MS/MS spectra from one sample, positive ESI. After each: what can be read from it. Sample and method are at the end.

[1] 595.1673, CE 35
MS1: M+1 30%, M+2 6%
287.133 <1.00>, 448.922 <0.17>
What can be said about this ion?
Ion formula C27H31O15+; adduct and structure open. This scan alone may not settle the call. tR 1268 s.

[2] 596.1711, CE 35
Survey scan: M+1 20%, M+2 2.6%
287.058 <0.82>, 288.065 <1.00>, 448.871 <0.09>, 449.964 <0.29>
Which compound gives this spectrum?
Best ion formula, uncertain: C27H31O15+. What was isolated is the M+1 isotope of that ion. tR 1269 s.

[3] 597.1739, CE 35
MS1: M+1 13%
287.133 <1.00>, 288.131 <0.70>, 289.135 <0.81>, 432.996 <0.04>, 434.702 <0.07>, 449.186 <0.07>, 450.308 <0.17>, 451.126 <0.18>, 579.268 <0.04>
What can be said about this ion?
Best ion formula, uncertain: C27H31O15+. What was isolated is the M+2 isotope of that ion. tR 1269 s.

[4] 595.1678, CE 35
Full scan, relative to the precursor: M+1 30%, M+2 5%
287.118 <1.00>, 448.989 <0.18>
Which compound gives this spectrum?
Ion formula C27H31O15+; adduct and structure open. This scan alone may not settle the call. Much of the strong signal is not assigned to this ion. tR 1270 s.

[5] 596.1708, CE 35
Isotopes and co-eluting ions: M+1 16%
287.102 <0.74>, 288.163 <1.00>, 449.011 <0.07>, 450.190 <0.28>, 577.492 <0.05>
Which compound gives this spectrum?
Best ion formula, uncertain: C27H31O15+. What was isolated is the M+1 isotope of that ion. tR 1270 s.

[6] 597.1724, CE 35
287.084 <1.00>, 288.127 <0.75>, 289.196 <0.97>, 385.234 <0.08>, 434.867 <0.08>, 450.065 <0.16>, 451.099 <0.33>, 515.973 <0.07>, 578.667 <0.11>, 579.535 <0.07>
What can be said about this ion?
Best ion formula, uncertain: C27H31O15+. What was isolated is the M+2 isotope of that ion. tR 1271 s.

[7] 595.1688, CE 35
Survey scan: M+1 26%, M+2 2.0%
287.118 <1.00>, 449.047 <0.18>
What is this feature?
Best ion formula, uncertain: C27H31O15+. This scan alone may not settle the call. Much of the strong signal is not assigned to this ion. tR 1272 s.

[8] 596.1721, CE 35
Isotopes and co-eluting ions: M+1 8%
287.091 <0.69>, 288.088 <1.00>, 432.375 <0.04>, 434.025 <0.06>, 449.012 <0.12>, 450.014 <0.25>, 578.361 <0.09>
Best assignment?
Best ion formula, uncertain: C27H31O15+. What was isolated is the M+1 isotope of that ion. tR 1272 s.

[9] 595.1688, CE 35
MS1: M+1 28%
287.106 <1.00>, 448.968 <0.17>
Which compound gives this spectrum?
Tentatively Cyanidin-3-O-rutinoside, CC1OC(OCC2OC(Oc3cc4c(O)cc(O)cc4[o+]c3-c3ccc(O)c(O)c3)C(O)C(O)C2O)C(O)C(O)C1O or a related isomer (C27H31O15, [M]+). Likely class: Flavonoids. This scan alone may not settle the call. tR 1274 s.
Possible structures for C27H31O15 [M]+ (probability): Cyanidin-3-O-rutinoside, CC1OC(OCC2OC(Oc3cc4c(O)cc(O)cc4[o+]c3-c3ccc(O)c(O)c3)C(O)C(O)C2O)C(O)C(O)C1O, p=52% | something else, p=48%
Peak assignments: m/z 287.106 C20H15O2+

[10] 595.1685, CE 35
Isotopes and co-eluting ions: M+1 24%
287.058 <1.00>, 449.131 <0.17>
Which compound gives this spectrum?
Tentatively Cyanidin-3-O-rutinoside, CC1OC(OCC2OC(Oc3cc4c(O)cc(O)cc4[o+]c3-c3ccc(O)c(O)c3)C(O)C(O)C2O)C(O)C(O)C1O or a related isomer (C27H31O15, [M]+). Likely class: Flavonoids. tR 1277 s.
Possible structures for C27H31O15 [M]+ (probability): Cyanidin-3-O-rutinoside, CC1OC(OCC2OC(Oc3cc4c(O)cc(O)cc4[o+]c3-c3ccc(O)c(O)c3)C(O)C(O)C2O)C(O)C(O)C1O, p=56% | something else, p=44%
Peak assignments: m/z 287.058 C15H11O6+ | m/z 449.131 C18H25O13+

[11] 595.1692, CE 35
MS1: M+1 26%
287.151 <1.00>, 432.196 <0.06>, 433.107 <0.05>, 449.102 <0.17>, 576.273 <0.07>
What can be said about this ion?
Tentatively Cyanidin-3-O-rutinoside, CC1OC(OCC2OC(Oc3cc4c(O)cc(O)cc4[o+]c3-c3ccc(O)c(O)c3)C(O)C(O)C2O)C(O)C(O)C1O or a related isomer (C27H31O15, [M]+). Likely class: Flavonoids. This scan alone may not settle the call. tR 1278 s.
Possible structures for C27H31O15 [M]+ (probability): Cyanidin-3-O-rutinoside, CC1OC(OCC2OC(Oc3cc4c(O)cc(O)cc4[o+]c3-c3ccc(O)c(O)c3)C(O)C(O)C2O)C(O)C(O)C1O, p=52% | something else, p=48%
Peak assignments: m/z 287.151 C14H23O6+

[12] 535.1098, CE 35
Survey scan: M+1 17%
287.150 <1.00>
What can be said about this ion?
Best ion formula, uncertain: C24H23O14+. This scan alone may not settle the call. tR 1371 s.

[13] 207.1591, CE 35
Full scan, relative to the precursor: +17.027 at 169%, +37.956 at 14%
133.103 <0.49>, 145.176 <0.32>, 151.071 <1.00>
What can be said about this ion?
Best ion formula, uncertain: C10H23O4+. This scan alone may not settle the call. Much of the strong signal is not assigned to this ion. tR 1500 s.

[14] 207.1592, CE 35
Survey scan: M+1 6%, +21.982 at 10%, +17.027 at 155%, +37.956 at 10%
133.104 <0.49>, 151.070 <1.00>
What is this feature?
Best ion formula, uncertain: C10H23O4+. This scan alone may not settle the call. Much of the strong signal is not assigned to this ion. tR 1504 s.

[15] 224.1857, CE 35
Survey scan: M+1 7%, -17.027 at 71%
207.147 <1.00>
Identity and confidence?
Best ion formula, uncertain: C10H26NO4+. This ion alone may not settle the call. tR 1505 s.

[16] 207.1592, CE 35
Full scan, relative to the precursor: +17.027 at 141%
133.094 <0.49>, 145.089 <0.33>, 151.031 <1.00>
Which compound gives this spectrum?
Best ion formula, uncertain: C10H23O4+. This scan alone may not settle the call. Much of the strong signal is not assigned to this ion. tR 1505 s.

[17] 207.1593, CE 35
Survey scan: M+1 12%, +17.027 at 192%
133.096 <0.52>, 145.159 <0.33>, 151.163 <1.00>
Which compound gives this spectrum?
Best ion formula, uncertain: C10H23O4+. This scan alone may not settle the call. Much of the strong signal is not assigned to this ion. tR 1508 s.

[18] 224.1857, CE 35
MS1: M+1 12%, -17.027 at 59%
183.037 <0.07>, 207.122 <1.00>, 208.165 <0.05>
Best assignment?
Best ion formula, uncertain: C10H26NO4+. This ion alone may not settle the call. Much of the strong signal is not assigned to this ion. tR 1509 s.

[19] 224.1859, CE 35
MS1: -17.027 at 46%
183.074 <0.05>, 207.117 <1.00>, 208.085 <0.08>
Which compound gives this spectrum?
Best ion formula, uncertain: C10H26NO4+. This ion alone may not settle the call. Much of the strong signal is not assigned to this ion. tR 1512 s.

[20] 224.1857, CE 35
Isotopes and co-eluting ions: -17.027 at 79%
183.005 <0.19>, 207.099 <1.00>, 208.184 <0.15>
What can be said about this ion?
Likely siloxane background ion. This scan alone may not settle the call. tR 1523 s.

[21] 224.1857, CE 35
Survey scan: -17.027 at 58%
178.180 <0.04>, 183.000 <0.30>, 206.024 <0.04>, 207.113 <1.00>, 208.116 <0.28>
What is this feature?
Likely siloxane background ion. This scan alone may not settle the call. tR 1525 s.

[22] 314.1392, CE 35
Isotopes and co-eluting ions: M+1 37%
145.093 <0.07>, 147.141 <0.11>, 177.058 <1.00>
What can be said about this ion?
[M+H]+ of C18H19NO4; probably feruloyltyramine, COc1cc(C=CC(=O)NCCc2ccc(O)cc2)ccc1O or a near isomer. This scan alone may not settle the call. tR 1567 s.
Possible structures for C18H19NO4 [M+H]+ (probability): feruloyltyramine, COc1cc(C=CC(=O)NCCc2ccc(O)cc2)ccc1O, p=16% | COc1ccc(C=CC(=O)NCCc2ccc(O)cc2)cc1O, p=4% | something else, p=80%

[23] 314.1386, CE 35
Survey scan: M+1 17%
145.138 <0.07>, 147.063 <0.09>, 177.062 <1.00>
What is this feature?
Best ion formula, uncertain: C18H20NO4+. This scan alone may not settle the call. Much of the strong signal is not assigned to this ion. tR 1568 s.

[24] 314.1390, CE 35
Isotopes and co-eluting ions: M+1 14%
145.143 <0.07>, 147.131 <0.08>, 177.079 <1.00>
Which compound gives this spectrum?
[M+H]+ of C18H19NO4; probably feruloyltyramine, COc1cc(C=CC(=O)NCCc2ccc(O)cc2)ccc1O or a near isomer. This scan alone may not settle the call. tR 1570 s.
Possible structures for C18H19NO4 [M+H]+ (probability): feruloyltyramine, COc1cc(C=CC(=O)NCCc2ccc(O)cc2)ccc1O, p=16% | COc1ccc(C=CC(=O)NCCc2ccc(O)cc2)cc1O, p=4% | something else, p=80%

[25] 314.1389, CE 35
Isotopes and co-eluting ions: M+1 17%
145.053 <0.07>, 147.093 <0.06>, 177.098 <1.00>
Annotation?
Best ion formula, uncertain: C18H20NO4+. This scan alone may not settle the call. tR 1574 s.

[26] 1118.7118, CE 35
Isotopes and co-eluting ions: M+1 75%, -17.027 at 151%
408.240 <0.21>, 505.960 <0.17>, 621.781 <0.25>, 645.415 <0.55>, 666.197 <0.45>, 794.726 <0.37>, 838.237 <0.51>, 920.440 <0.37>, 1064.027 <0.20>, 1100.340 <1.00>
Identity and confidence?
Best ion formula, uncertain: C60H96N9O11+. This ion alone may not settle the call. Much of the strong signal is not assigned to this ion. tR 1603 s.

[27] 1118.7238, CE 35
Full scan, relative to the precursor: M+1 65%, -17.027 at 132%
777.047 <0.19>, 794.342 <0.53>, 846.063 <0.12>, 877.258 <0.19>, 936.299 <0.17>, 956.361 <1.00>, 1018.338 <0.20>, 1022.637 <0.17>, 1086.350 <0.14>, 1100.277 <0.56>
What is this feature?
Best ion formula, uncertain: C60H96N9O11+. This ion alone may not settle the call. Much of the strong signal is not assigned to this ion. tR 1607 s.

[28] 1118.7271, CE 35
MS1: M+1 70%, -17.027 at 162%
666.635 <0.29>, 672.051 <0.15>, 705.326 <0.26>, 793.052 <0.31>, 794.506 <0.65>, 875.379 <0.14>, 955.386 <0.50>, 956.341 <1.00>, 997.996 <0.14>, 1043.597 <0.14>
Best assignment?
Best ion formula, uncertain: C60H96N9O11+. This ion alone may not settle the call. Much of the strong signal is not assigned to this ion. tR 1609 s.

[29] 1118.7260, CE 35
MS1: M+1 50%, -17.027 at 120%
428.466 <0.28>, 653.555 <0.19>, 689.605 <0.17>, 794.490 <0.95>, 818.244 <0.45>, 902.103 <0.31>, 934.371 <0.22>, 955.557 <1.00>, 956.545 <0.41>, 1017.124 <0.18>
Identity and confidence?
Tentatively Aureobasidin A, CCC(C)C1NC(=O)C2CCCN2C(=O)C(Cc2ccccc2)N(C)C(=O)C(Cc2ccccc2)NC(=O)C(C(C)C)N(C)C(=O)C(C(C)CC)OC(=O)C(C(C)(C)O)N(C)C(=O)C(CC(C)C)NC(=O)C(C(C)C)N(C)C1=O or a related isomer (C60H92N8O11, [M+NH4]+). This ion alone may not settle the call. tR 1616 s.
Peak assignments: m/z 428.466 C25H58N5+

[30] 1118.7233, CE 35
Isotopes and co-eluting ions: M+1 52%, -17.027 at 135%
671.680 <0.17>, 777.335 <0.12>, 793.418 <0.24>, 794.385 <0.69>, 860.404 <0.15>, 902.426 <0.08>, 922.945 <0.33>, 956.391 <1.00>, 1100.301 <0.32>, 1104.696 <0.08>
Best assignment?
Best ion formula, uncertain: C60H96N9O11+. This ion alone may not settle the call. Much of the strong signal is not assigned to this ion. tR 1618 s.

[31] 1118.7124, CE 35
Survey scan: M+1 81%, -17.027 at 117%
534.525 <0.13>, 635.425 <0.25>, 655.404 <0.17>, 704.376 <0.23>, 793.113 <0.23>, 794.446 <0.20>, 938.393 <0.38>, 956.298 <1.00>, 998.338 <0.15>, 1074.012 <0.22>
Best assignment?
Best ion formula, uncertain: C60H96N9O11+. This ion alone may not settle the call. Much of the strong signal is not assigned to this ion. tR 1641 s.

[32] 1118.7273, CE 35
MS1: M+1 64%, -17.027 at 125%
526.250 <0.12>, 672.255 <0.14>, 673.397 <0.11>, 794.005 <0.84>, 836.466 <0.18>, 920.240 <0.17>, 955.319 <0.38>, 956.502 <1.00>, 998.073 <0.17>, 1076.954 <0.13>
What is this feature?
Best ion formula, uncertain: C60H96N9O11+. This ion alone may not settle the call. Much of the strong signal is not assigned to this ion. tR 1643 s.

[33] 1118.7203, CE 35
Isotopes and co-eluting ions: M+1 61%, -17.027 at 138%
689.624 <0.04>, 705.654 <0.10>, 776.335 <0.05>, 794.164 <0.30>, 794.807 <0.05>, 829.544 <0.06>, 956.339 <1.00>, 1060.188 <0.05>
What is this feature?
Best ion formula, uncertain: C60H96N9O11+. This ion alone may not settle the call. Much of the strong signal is not assigned to this ion. tR 1645 s.

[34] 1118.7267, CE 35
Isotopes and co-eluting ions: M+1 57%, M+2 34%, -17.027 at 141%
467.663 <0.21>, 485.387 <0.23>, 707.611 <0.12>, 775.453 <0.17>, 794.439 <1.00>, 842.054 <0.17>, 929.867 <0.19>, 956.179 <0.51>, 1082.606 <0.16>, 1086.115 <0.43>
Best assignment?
Best ion formula, uncertain: C60H96N9O11+. This ion alone may not settle the call. Much of the strong signal is not assigned to this ion. tR 1651 s.

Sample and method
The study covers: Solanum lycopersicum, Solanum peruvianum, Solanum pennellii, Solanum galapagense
Mass spectrometer: LTQ-FT (Thermo Fisher Scientific)
Sample: organism: Solanum pimpinellifolium; tissue: fruit; cultivar: LA1589
Study: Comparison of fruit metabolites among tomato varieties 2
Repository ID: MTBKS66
